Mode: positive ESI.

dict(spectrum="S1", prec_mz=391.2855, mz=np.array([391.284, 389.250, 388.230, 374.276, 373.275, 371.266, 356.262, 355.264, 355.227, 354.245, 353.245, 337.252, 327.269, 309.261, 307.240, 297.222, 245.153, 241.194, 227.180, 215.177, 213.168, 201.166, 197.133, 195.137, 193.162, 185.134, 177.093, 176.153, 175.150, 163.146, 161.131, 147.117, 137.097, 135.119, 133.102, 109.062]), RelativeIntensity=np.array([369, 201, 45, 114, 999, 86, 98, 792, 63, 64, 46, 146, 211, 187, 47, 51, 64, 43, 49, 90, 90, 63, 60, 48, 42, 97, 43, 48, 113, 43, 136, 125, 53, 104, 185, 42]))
The ion is C24H39O4+. Likely class: Steroids and steroid derivatives. This scan alone may not settle the call. Observed at 4.9 min.
Peak formulas, by exact mass: m/z 391.284 C24H39O4+ (precursor); m/z 373.275 C24H37O3+; m/z 355.264 C24H35O2+; m/z 337.252 C24H33O+; m/z 327.269 C23H35O+; m/z 307.240 C23H31+; m/z 297.222 C21H29O+; m/z 245.153 C16H21O2+; m/z 241.194 C18H25+; m/z 227.180 C17H23+; m/z 197.133 C15H17+; m/z 195.137 C12H19O2+; m/z 161.131 C12H17+; m/z 147.117 C11H15+
Candidates for C24H38O4 [M+H]+, with the chance of each: CC(CCC(=O)O)C1CCC2C3CC(=O)C4CC(O)CCC4(C)C3CCC12C (5%); 12-Ketolithocholic acid, CC(CCC(=O)O)C1CCC2C3CCC4CC(O)CCC4(C)C3CC(=O)C12C (4%); 3beta-Hydroxy-11-oxo-5beta-cholan-24-oic Acid, CC(CCC(=O)O)C1CCC2C3CCC4CC(O)CCC4(C)C3C(=O)CC12C (4%); 1alpha-Hydroxy-3-oxo-5beta-cholan-24-oic Acid, CC(CCC(=O)O)C1CCC2C3CCC4CC(=O)CC(O)C4(C)C3CCC12C (4%); 3a,7k-chenodeoxy-cholic-acid, CC(CCC(=O)O)C1CCC2C3C(=O)CC4CC(O)CCC4(C)C3CCC12C (3%); not listed (80%)

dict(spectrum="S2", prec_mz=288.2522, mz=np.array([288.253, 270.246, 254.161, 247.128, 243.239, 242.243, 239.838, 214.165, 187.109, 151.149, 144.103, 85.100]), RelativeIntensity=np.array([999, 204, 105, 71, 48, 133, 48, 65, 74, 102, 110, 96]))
Ion formula probably C16H34NO3+. Observed at 4.8 min.

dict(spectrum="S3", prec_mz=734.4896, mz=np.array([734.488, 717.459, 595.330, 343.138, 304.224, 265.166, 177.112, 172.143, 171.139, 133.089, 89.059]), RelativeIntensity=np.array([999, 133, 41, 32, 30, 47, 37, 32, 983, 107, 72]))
Ion formula probably C34H72NO15+. This ion alone may not settle the call. Observed at 5.0 min.

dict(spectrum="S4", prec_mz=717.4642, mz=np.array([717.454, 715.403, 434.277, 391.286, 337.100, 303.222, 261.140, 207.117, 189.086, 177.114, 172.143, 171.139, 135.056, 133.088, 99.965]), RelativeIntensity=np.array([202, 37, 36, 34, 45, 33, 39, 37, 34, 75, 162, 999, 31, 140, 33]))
Ion formula probably C34H69O15+. This scan alone may not settle the call. Observed at 5.0 min.

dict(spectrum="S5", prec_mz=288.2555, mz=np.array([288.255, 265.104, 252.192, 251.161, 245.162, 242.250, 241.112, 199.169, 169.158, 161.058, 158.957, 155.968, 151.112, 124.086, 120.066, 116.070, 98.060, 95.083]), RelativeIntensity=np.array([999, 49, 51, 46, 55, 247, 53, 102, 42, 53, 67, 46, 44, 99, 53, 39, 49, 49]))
Precursor loses CH2O2 to 242.250. Fragments with one fitting formula: 120.066 C4H10NO3+. Observed at 4.8 min.

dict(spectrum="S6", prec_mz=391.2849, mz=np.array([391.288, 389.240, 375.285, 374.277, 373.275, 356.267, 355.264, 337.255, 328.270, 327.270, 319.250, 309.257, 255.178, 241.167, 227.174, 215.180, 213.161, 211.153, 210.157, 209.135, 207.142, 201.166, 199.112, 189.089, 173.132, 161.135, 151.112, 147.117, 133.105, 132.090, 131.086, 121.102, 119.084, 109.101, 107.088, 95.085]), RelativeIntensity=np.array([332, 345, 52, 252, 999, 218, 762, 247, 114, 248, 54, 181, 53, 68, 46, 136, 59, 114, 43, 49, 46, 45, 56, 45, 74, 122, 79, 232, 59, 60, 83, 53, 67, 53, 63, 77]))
The ion is C24H39O4+. Likely class: Steroids and steroid derivatives. This scan alone may not settle the call. Observed at 4.9 min.
Peak formulas, by exact mass: m/z 391.288 C24H39O4+ (precursor); m/z 373.275 C24H37O3+; m/z 355.264 C24H35O2+; m/z 309.257 C23H33+; m/z 215.180 C16H23+; m/z 199.112 C14H15O+; m/z 173.132 C13H17+; m/z 151.112 C10H15O+; m/z 147.117 C11H15+; m/z 131.086 C10H11+; m/z 121.102 C9H13+; m/z 109.101 C8H13+; m/z 95.085 C7H11+
Candidates for C24H38O4 [M+H]+, with the chance of each: CC(CCC(=O)O)C1CCC2C3CC(=O)C4CC(O)CCC4(C)C3CCC12C (5%); 12-Ketolithocholic acid, CC(CCC(=O)O)C1CCC2C3CCC4CC(O)CCC4(C)C3CC(=O)C12C (4%); 3beta-Hydroxy-11-oxo-5beta-cholan-24-oic Acid, CC(CCC(=O)O)C1CCC2C3CCC4CC(O)CCC4(C)C3C(=O)CC12C (4%); 1alpha-Hydroxy-3-oxo-5beta-cholan-24-oic Acid, CC(CCC(=O)O)C1CCC2C3CCC4CC(=O)CC(O)C4(C)C3CCC12C (4%); 3a,7k-chenodeoxy-cholic-acid, CC(CCC(=O)O)C1CCC2C3C(=O)CC4CC(O)CCC4(C)C3CCC12C (3%); not listed (80%)

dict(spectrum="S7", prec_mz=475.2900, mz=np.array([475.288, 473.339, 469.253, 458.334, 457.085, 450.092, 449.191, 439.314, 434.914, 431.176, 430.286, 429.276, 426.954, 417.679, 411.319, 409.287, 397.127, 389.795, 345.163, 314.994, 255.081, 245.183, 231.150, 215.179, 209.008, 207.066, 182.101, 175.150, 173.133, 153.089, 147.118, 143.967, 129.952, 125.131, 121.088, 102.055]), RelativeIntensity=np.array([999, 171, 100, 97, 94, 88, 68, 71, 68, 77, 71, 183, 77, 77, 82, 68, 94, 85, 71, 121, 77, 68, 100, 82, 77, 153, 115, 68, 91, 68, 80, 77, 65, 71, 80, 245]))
Ion formula probably C28H43O4S+. This scan alone may not settle the call. Observed at 4.7 min.

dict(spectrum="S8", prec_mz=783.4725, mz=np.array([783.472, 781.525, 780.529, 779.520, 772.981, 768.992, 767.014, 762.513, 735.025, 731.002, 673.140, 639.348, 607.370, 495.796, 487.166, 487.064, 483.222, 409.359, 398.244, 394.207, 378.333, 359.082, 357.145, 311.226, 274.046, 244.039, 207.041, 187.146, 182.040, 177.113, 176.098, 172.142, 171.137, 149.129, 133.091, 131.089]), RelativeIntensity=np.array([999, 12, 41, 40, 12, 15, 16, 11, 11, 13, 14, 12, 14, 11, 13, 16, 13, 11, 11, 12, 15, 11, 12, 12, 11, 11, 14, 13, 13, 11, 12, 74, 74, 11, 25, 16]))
Ion formula probably C36H72NaO16+. This scan alone may not settle the call. Observed at 5.0 min.

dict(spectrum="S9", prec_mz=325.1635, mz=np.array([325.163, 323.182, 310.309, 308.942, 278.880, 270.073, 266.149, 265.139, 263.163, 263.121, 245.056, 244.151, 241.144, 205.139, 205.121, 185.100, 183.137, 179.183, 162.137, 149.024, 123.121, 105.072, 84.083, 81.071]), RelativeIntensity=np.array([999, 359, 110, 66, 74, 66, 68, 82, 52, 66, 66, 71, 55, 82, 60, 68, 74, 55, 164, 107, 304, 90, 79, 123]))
Ion formula probably C15H26NaO6+. This scan alone may not settle the call. Observed at 5.0 min.

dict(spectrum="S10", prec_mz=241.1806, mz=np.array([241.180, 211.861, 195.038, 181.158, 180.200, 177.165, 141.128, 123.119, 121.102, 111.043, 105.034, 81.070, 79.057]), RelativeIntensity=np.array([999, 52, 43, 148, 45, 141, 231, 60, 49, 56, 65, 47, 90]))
The ion is C14H25O3+. This scan alone may not settle the call. Observed at 4.9 min.
Peak formulas, by exact mass: m/z 241.180 C14H25O3+ (precursor); m/z 181.158 C12H21O+; m/z 141.128 C9H17O+; m/z 111.043 C6H7O2+; m/z 105.034 C7H5O+; m/z 81.070 C6H9+

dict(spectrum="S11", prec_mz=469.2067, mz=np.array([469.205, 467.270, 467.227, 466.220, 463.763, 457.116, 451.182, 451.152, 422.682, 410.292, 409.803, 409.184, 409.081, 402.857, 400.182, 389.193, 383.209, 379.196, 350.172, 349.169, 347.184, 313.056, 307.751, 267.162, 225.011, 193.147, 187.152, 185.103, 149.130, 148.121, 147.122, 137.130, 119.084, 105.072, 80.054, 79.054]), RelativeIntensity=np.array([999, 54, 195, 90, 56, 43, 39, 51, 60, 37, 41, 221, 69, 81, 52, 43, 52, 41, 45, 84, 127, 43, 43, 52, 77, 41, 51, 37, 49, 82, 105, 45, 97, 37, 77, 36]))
Ion formula probably C21H34NaO10+. This scan alone may not settle the call. Observed at 4.9 min.

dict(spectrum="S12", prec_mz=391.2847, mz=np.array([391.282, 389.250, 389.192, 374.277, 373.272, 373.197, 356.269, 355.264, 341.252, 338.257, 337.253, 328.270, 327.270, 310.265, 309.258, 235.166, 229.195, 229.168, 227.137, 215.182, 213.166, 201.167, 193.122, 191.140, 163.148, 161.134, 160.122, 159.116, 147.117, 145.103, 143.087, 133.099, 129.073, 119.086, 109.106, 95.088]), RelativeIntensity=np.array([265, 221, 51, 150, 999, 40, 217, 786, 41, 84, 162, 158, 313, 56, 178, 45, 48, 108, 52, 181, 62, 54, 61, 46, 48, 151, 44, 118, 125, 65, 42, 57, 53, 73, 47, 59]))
Tentatively 12-Ketolithocholic acid, CC(CCC(=O)O)C1CCC2C3CCC4CC(O)CCC4(C)C3CC(=O)C12C or a related isomer (C24H38O4, [M+H]+). Likely class: Steroids and steroid derivatives. Observed at 4.9 min.
Peak formulas, by exact mass: m/z 391.282 C24H39O4+ (precursor); m/z 373.272 C24H37O3+; m/z 355.264 C24H35O2+; m/z 337.253 C24H33O+; m/z 327.270 C23H35O+; m/z 309.258 C23H33+; m/z 229.195 C17H25+; m/z 193.122 C12H17O2+; m/z 163.148 C12H19+; m/z 159.116 C12H15+; m/z 147.117 C11H15+
Candidates for C24H38O4 [M+H]+, with the chance of each: 12-Ketolithocholic acid, CC(CCC(=O)O)C1CCC2C3CCC4CC(O)CCC4(C)C3CC(=O)C12C (16%); 3beta-Hydroxy-11-oxo-5beta-cholan-24-oic Acid, CC(CCC(=O)O)C1CCC2C3CCC4CC(O)CCC4(C)C3C(=O)CC12C (5%); 3a,7k-chenodeoxy-cholic-acid, CC(CCC(=O)O)C1CCC2C3C(=O)CC4CC(O)CCC4(C)C3CCC12C (4%); not listed (75%)

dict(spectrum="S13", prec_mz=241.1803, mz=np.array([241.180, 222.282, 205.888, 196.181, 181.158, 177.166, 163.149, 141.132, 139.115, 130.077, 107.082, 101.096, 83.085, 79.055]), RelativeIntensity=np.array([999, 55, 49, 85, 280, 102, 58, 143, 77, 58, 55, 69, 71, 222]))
Ion formula probably C14H25O3+. Observed at 4.9 min.
Peak formulas, by exact mass: m/z 241.180 C14H25O3+ (precursor); m/z 181.158 C12H21O+; m/z 130.077 C10H10+•; m/z 101.096 C6H13O+; m/z 83.085 C6H11+; m/z 79.055 C6H7+
Candidates for C14H24O3 [M+H]+, with the chance of each: methyl 2-hexyl-1-methyl-3-oxocyclopentane-1-carboxylate, CCCCCCC1C(=O)CCC1(C)C(=O)OC (7%); 1-(3-oxo-2-pentylcyclopentyl)ethyl acetate, CCCCCC1C(=O)CCC1C(C)OC(C)=O (6%); CC(=O)OC1CCC2(C)CCCCC2(O)C1C (in silico) (4%); not listed (83%)

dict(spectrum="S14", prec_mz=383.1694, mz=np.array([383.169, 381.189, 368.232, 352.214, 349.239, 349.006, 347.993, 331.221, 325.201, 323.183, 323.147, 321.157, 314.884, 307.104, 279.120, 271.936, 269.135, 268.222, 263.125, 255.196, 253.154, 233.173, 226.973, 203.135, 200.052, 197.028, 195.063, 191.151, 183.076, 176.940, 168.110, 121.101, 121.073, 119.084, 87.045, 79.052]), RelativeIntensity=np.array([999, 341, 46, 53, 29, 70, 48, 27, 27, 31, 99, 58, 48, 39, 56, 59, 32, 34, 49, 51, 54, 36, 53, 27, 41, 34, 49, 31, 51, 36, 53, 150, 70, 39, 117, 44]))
Ion formula probably C17H28NaO8+. This scan alone may not settle the call. Observed at 4.6 min.

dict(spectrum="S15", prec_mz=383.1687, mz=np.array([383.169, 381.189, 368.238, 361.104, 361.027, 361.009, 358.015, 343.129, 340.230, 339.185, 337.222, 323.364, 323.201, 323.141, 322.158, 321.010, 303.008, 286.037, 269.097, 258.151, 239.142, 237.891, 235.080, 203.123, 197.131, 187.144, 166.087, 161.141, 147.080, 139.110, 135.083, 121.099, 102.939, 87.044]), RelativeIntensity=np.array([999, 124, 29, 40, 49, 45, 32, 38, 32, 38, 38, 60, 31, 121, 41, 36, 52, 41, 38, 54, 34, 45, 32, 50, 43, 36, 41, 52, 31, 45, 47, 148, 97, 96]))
Ion formula probably C17H28NaO8+. This scan alone may not settle the call. Observed at 4.6 min.

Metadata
Organism or sample type: Homo sapiens
MS platform: maXis
Study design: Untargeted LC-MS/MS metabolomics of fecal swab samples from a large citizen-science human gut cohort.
Clinical group: healthy
Extract: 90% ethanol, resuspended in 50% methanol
Material: feces
Project: AmericanGut3K dataset
